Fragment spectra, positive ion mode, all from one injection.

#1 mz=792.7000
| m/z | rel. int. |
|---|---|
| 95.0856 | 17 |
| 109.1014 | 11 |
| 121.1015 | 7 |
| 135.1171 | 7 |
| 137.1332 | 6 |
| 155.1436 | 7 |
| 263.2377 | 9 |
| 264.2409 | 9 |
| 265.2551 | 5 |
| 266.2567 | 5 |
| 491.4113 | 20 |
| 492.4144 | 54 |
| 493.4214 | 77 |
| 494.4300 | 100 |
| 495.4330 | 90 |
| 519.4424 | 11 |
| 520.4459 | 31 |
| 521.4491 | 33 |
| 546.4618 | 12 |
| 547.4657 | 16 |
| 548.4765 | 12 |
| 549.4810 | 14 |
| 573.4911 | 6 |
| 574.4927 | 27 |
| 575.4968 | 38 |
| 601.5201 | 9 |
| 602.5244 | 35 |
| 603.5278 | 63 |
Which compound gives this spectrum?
Low-mass fragments fit 155.1436 C10H19O+, 137.1332 C10H17+, 135.1171 C10H15+, 121.1015 C9H13+, 109.1014 C8H13+, 95.0856 C7H11+. Retention time: 1566 s.

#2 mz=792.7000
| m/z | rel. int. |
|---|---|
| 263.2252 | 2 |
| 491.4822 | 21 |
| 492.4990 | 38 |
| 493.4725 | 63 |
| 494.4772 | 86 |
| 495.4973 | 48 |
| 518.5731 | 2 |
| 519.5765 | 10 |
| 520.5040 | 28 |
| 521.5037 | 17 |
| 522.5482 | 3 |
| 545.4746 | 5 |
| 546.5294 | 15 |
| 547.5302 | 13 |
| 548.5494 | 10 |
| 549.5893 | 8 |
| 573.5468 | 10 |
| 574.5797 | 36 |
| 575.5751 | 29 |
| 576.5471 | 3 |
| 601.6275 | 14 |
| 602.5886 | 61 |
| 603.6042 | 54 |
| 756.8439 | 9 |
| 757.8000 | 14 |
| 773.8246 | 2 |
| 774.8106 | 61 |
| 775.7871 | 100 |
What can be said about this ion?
Ion formula probably C49H92NO6+. The selected precursor is its M+2 isotope peak. Retention time: 1566 s.

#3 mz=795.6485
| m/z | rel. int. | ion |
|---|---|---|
| 95.0857 | 2 | C7H11+ |
| 109.1015 | 1 | C8H13+ |
| 155.1437 | 1 | C10H19O+ |
| 263.2382 | 1 | C18H31O+ |
| 303.2307 | 1 | C18H32NaO2+ |
| 491.4120 | 6 | C31H55O4+ |
| 492.4153 | 1 |  |
| 493.4276 | 12 | C31H57O4+ |
| 494.4305 | 3 |  |
| 513.3939 | 7 |  |
| 514.3970 | 1 |  |
| 515.4094 | 11 |  |
| 516.4133 | 2 |  |
| 519.4432 | 4 | C33H59O4+ |
| 520.4459 | 1 |  |
| 541.4250 | 4 |  |
| 545.4585 | 1 | C35H61O4+ |
| 547.4756 | 1 | C35H63O4+ |
| 567.4418 | 2 | C35H60NaO4+ |
| 569.4575 | 1 |  |
| 573.4901 | 4 | C37H65O4+ |
| 574.4937 | 1 |  |
| 595.4728 | 4 | C37H64NaO4+ |
| 601.5214 | 6 | C39H69O4+ |
| 602.5248 | 2 |  |
| 623.5042 | 6 | C39H68NaO4+ |
| 624.5079 | 2 |  |
| 795.6510 | 100 | precursor |
What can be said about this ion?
Ion formula probably C49H88NaO6+. Retention time: 1566 s.

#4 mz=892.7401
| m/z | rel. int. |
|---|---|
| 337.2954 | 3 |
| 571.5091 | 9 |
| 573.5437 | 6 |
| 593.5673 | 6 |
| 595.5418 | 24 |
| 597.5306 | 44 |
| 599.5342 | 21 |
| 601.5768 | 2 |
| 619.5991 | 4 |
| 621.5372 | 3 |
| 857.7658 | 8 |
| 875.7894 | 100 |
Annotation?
Ion formula probably C57H98NO6+. Some main peaks are unassigned, so the spectrum may be mixed. Retention time: 1569 s.

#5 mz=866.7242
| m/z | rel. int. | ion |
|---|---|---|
| 285.2383 | 4 |  |
| 337.3257 | 2 |  |
| 519.5403 | 3 |  |
| 545.5197 | 34 | C36H67NO2+• |
| 547.5141 | 56 | C39H65N+• |
| 549.5021 | 2 |  |
| 567.5638 | 3 |  |
| 569.5029 | 13 |  |
| 571.5172 | 15 |  |
| 573.5494 | 21 | C38H71NO2+• |
| 575.4858 | 3 |  |
| 593.4992 | 11 |  |
| 595.5114 | 9 | C40H67O3+ |
| 597.5126 | 4 |  |
| 599.5291 | 14 | C39H69NO3+• |
| 621.5095 | 13 | C38H69O6+ |
| 623.5436 | 4 | C42H71O3+ |
| 831.7302 | 8 |  |
| 849.7509 | 100 |  |
Identity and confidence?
Ion formula probably C55H96NO6+. Estimated probability 0.80. Retention time: 1569 s.

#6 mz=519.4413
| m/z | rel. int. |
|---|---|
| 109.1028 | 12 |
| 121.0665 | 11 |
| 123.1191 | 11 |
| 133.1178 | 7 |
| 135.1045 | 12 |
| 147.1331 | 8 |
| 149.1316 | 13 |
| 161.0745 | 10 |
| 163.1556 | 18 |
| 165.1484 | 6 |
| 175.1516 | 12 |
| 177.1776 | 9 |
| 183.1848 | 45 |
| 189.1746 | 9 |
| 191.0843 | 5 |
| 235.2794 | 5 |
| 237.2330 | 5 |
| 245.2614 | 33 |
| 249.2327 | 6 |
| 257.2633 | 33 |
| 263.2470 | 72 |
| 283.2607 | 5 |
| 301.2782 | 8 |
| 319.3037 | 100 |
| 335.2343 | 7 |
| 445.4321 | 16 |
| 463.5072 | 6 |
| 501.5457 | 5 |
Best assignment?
The ion is C33H59O4+. This scan alone may not settle the call. Retention time: 1572 s.

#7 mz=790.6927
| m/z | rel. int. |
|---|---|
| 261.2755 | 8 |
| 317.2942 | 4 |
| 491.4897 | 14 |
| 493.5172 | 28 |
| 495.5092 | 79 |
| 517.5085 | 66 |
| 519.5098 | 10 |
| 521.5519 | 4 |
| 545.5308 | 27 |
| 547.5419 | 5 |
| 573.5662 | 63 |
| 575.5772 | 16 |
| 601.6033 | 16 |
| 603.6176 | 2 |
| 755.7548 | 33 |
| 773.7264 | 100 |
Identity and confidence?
Ion formula probably C49H92NO6+. This scan alone may not settle the call. Retention time: 1573 s.

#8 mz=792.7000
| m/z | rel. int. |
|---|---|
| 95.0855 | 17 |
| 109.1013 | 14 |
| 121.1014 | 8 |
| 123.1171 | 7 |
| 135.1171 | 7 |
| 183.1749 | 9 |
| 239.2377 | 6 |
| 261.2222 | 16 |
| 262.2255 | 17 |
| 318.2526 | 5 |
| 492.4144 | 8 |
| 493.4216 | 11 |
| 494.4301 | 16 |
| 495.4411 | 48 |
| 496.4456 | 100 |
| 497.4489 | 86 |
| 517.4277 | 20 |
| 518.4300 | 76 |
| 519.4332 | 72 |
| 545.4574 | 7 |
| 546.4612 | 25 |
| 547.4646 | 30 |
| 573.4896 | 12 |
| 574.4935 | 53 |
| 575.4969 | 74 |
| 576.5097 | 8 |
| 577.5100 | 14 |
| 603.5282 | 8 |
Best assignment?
Ion formula probably C49H92NO6+. The selected precursor is its M+2 isotope peak. Retention time: 1575 s.

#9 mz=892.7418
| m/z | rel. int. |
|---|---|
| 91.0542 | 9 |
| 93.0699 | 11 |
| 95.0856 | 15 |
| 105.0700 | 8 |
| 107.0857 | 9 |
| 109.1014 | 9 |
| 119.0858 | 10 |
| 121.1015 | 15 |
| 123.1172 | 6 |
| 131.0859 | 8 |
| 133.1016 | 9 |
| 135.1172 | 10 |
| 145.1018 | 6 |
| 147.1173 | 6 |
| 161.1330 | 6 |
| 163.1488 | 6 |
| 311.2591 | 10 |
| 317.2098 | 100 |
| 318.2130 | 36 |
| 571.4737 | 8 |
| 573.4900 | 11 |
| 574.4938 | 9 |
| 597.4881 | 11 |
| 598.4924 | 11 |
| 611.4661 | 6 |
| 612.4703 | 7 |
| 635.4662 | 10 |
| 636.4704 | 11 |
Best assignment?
The ion is C57H98NO6+. Retention time: 1578 s.

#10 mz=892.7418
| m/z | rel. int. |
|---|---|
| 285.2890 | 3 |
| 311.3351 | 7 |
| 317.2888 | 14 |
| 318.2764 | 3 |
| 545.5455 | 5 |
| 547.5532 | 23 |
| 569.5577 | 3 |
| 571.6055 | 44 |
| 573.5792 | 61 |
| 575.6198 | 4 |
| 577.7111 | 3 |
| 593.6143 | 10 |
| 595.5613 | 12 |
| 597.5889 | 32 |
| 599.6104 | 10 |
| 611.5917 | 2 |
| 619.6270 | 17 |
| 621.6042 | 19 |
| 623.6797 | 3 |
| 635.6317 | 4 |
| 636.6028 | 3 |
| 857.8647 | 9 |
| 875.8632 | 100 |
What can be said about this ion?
Ion formula probably C57H98NO6+. This scan alone may not settle the call. Retention time: 1578 s.

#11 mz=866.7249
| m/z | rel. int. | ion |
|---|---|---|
| 285.2350 | 3 |  |
| 293.2819 | 3 |  |
| 311.2500 | 6 |  |
| 317.2072 | 2 |  |
| 339.3019 | 2 |  |
| 519.5103 | 7 |  |
| 521.4743 | 100 | C37H61O+ |
| 545.4825 | 19 | C35H63NO3+• |
| 547.4759 | 13 | C38H61NO+• |
| 567.4434 | 5 | C37H59O4+ |
| 569.4600 | 5 | C37H61O4+ |
| 571.4789 | 8 |  |
| 573.5288 | 4 |  |
| 593.4949 | 14 | C40H65O3+ |
| 595.4942 | 5 | C36H67O6+ |
| 597.4970 | 3 |  |
| 599.5093 | 11 |  |
| 601.5498 | 3 |  |
| 621.5003 | 9 |  |
| 623.4968 | 6 |  |
| 625.5178 | 4 |  |
| 649.5517 | 6 |  |
| 831.7289 | 6 |  |
| 849.7531 | 69 |  |
Annotation?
Ion formula probably C55H96NO6+. Retention time: 1579 s.

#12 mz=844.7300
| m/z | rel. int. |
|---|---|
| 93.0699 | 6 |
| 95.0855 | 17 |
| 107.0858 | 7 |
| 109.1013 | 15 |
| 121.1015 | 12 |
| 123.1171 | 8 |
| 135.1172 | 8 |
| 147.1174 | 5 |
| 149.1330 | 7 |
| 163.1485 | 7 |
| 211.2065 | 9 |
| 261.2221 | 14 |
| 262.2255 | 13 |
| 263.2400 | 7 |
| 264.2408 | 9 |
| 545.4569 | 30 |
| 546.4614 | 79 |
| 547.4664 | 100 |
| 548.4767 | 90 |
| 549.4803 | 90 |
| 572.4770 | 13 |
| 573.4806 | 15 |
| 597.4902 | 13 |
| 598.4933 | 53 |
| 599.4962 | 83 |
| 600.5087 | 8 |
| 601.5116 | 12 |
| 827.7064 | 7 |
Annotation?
Ion formula probably C53H96NO6+. The selected precursor is its M+2 isotope peak. Retention time: 1579 s.

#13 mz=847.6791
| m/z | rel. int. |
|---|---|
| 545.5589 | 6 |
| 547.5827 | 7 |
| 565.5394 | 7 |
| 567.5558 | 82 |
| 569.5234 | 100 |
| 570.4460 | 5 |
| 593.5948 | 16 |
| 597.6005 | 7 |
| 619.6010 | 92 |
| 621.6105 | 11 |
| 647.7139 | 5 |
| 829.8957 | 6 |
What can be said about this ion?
The ion is C53H92NaO6+. This scan alone may not settle the call. Retention time: 1581 s.

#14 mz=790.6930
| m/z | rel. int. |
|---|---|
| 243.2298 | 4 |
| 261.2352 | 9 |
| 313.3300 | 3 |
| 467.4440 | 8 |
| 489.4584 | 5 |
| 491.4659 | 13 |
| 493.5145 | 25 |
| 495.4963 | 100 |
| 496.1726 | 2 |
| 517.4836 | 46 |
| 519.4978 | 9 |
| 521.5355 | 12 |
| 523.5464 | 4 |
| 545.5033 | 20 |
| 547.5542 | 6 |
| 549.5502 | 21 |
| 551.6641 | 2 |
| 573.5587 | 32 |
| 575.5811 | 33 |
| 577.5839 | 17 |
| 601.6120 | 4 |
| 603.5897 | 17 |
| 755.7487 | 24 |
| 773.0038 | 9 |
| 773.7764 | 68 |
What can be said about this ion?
Ion formula probably C49H92NO6+. Retention time: 1583 s.

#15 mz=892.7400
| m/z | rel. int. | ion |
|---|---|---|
| 269.2466 | 3 |  |
| 285.2549 | 9 |  |
| 287.2263 | 3 |  |
| 293.2093 | 2 |  |
| 311.2468 | 6 |  |
| 313.2996 | 5 |  |
| 315.1788 | 3 |  |
| 317.2940 | 3 |  |
| 545.4969 | 8 |  |
| 547.4962 | 94 | C32H67O6+ |
| 549.5809 | 3 |  |
| 569.5397 | 3 |  |
| 571.4955 | 71 | C34H67O6+ |
| 573.5105 | 30 | C34H69O6+ |
| 575.6005 | 5 |  |
| 579.5798 | 3 |  |
| 591.5394 | 3 |  |
| 593.5552 | 4 |  |
| 595.4880 | 12 |  |
| 597.5153 | 12 | C39H67NO3+• |
| 599.5436 | 11 |  |
| 619.5433 | 17 |  |
| 621.5241 | 4 | C42H69O3+ |
| 623.6273 | 3 |  |
| 625.5381 | 7 |  |
| 647.5518 | 20 | C40H73NO5+• |
| 857.7656 | 8 |  |
| 875.7653 | 100 |  |
Best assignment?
Ion formula probably C57H98NO6+. Estimated probability 0.80. Retention time: 1587 s.

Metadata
Organism or sample type: Homo sapiens
Mass spectrometer: LTQ Velos ETD
Run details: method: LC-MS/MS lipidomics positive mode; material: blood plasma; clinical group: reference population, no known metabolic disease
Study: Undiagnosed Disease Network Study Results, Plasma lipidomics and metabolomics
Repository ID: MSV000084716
